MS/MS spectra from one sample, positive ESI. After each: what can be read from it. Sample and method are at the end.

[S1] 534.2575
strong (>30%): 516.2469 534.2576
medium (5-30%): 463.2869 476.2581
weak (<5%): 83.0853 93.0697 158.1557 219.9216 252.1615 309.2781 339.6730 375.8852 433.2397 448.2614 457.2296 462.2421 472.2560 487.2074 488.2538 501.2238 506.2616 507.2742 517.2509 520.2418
Ion formula probably C33H33N4O3+. The selected precursor is its M+1 isotope peak. RT = 497 s

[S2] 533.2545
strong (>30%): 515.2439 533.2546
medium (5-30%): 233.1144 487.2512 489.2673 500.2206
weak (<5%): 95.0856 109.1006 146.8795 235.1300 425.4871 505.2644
C33H33N4O3+; most likely C33H32N4O3 as [M+H]+. No structure assigned. Likely class: Tetrapyrroles and derivatives. Confidence 0.78. RT = 495 s.
Peak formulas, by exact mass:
533.2546 C33H33N4O3+ (precursor)
515.2439 C33H31N4O2+ loss of H2O
500.2206 C32H28N4O2+•
95.0856 C7H11+

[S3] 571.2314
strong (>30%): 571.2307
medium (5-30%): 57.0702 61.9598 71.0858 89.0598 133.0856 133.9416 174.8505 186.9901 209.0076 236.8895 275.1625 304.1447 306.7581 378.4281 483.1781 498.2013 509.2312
C33H32N4NaO4+; most likely C33H32N4O4 as [M+Na]+. No structure assigned. Likely class: Tetrapyrroles and derivatives. Another ion of the same compound would help confirm this. Confidence 0.85. RT = 502 s.
Peak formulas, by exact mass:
571.2307 C33H32N4NaO4+ (precursor)
509.2312 C32H30N4NaO+ loss of CH2O3
498.2013 C30H27N4NaO2+•
483.1781 C29H24N4NaO2+ loss of C4H8O2
304.1447 C19H18N3O+
71.0858 C5H11+
57.0702 C4H9+

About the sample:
Source given for the study: environmental samples
MS platform: Q Exactive
Method: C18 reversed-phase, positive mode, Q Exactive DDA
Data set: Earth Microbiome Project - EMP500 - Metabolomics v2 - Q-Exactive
